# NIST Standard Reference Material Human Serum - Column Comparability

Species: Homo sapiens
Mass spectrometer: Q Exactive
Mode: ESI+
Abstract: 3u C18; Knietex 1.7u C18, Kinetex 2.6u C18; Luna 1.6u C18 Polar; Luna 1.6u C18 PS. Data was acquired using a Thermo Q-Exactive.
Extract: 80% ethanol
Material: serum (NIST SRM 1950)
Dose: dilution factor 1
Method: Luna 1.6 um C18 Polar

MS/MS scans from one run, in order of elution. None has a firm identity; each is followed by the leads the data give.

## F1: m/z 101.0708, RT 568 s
MAIN PEAKS, >20%	59.061 [C2H7N2+ loss of C2H2O]
OTHER PEAKS, <20%	60.045 [C2H6NO+ loss of C2H3N] / 74.097 / 101.071 [precursor]
Result: C4H9N2O+; most likely C4H8N2O as [M+H]+. No structure assigned.

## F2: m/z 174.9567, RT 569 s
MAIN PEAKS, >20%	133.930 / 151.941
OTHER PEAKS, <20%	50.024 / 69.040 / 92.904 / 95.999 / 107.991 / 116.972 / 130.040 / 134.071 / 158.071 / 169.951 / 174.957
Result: Reads as inorganic or metal-containing ion.

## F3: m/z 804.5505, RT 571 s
MAIN PEAKS, >20%	86.096 [C5H12N+] / 146.982 [C2H5NaO4P+] / 184.073 / 621.485
OTHER PEAKS, <20%	57.070 / 67.055 [C5H7+] / 69.070 / 71.073 / 71.086 / 79.054 / 81.070 [C6H9+] / 83.086 / 91.054 / 93.070 / 95.085 [C7H11+] / 109.101 / 119.086 / 121.101 / 125.000 / 133.101 / 185.077 / 283.997 / 313.273 / 599.505 / 622.490 / 745.479 [C41H71NaO8P+ loss of C3H9N] / 746.476 / 804.549 [precursor]
Result: C44H80NNaO8P+; most likely C44H80NO8P as [M+Na]+. No structure assigned. Class: Glycerophospholipids.

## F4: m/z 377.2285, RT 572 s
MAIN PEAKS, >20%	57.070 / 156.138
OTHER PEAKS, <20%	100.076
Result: Small ions: 156.138 C9H18NO+, 100.076 C5H10NO+, 57.070 C4H9+. Ranked ion formulas (unconfirmed): C17H33N2O7+ (87% of fragment height).

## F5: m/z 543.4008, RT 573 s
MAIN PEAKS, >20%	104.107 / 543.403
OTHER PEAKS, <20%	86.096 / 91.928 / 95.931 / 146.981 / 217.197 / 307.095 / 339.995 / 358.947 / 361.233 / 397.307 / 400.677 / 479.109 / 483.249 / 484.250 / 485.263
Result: Small ions: 104.107 C5H14NO+, 86.096 C5H12N+.

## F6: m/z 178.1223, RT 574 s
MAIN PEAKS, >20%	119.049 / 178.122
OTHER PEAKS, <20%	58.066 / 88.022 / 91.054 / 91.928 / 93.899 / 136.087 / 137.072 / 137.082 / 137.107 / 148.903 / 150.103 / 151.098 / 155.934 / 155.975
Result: C11H16NO+; most likely C11H15NO as [M+H]+. No structure assigned.

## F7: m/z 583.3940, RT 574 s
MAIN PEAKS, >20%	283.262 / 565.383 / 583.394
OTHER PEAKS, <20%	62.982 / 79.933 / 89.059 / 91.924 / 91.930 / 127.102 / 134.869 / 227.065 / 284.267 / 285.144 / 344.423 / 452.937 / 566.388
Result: Mass differences fit H2O to 565.383. Ranked ion formulas (unconfirmed): C31H55N2O8+ (45% of fragment height). Top candidate: [M+H]+ of C31H54N2O8. Assuming C31H55N2O8+: peaks explained: 565.383 C31H53N2O7+, 285.144 C13H21N2O5+, 283.262 C18H35O2+, 227.065 C9H11N2O5+.

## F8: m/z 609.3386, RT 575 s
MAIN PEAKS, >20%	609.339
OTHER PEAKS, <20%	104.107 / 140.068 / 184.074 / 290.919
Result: Best ion formula, uncertain: C34H50NaO8+. Another ion of the same compound would help confirm this.

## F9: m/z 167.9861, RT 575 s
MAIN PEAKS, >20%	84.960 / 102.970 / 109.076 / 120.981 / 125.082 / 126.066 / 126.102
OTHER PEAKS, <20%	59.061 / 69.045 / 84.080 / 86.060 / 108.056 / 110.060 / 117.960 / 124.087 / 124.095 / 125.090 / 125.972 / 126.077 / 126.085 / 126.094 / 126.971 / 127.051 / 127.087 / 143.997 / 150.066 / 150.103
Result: Reads as inorganic or metal-containing ion. A better scan would help confirm this.

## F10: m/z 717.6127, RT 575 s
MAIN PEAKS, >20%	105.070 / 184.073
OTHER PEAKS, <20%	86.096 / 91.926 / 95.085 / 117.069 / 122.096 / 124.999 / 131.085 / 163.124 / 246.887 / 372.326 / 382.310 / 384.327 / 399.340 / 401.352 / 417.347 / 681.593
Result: Small ions: 131.085 C10H11+, 117.069 C9H9+, 105.070 C8H9+, 86.096 C5H12N+.

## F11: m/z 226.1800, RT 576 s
MAIN PEAKS, >20%	67.055 [C5H7+] / 79.054 [C6H7+] / 81.070 [C6H9+] / 83.086 [C6H11+] / 90.977 / 93.070 [C7H9+] / 95.085 [C7H11+] / 107.085 [C8H11+] / 114.956 / 116.972 / 117.980 / 121.101 [C9H13+] / 131.085 [C10H11+ loss of C3H13NO2] / 132.967 / 149.132 [C11H17+ loss of C2H7NO2] / 161.970 / 163.148 [C12H19+ loss of CH5NO2] / 173.132 [C13H17+ loss of 2 H2O + NH3] / 191.143 [C13H19O+ loss of H2O + NH3] / 226.180 [precursor]
OTHER PEAKS, <20%	97.065 [C6H9O+] / 109.101 [C8H13+] / 111.080 [C7H11O+] / 115.964 / 139.988 / 140.996 / 147.117 [C11H15+ loss of C2H9NO2] / 209.154 [C13H21O2+ loss of NH3]
Result: The ion is C13H24NO2+.

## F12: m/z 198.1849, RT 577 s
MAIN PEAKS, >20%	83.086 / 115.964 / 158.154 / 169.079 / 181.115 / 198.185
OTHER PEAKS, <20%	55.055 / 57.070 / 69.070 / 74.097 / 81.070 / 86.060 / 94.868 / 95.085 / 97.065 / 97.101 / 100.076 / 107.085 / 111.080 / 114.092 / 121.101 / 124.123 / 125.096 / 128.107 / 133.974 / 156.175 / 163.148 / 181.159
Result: The ion is C12H24NO+. Much of the strong signal is not assigned to this ion.

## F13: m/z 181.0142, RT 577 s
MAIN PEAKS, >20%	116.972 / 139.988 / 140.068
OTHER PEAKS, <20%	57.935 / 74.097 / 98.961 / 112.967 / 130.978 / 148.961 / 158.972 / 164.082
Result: Reads as inorganic or metal-containing ion.

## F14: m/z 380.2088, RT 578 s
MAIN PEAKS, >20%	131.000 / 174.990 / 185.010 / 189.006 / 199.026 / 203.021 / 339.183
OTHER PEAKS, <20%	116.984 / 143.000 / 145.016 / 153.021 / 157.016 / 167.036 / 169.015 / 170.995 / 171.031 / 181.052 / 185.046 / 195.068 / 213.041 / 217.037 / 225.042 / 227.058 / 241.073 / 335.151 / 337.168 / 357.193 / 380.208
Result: Reads as metal adduct ion.

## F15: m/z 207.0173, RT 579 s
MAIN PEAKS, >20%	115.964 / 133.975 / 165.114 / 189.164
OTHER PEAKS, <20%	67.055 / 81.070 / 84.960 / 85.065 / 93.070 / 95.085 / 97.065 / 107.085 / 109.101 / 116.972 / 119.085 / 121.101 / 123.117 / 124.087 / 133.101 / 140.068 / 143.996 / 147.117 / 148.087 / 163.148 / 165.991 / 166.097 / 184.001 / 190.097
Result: No annotation.
